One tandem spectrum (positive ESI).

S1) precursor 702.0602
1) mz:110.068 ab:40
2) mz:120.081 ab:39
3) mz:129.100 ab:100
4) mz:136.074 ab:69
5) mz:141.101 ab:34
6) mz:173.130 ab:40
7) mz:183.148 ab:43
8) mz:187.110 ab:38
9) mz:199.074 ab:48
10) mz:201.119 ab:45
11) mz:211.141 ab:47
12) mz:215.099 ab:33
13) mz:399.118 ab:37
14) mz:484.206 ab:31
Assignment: Small ions: 120.081 C8H10N+. Possible markers: 120.081 (phenylalanine immonium). Elutes at 272 s.

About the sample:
Organism: Mus musculus
Mass spectrometer: maXis
Preparation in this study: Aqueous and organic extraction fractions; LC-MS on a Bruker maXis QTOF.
Run details: extract: aqueous
Dataset: Mouse dataset
Tags: Mouse
MassIVE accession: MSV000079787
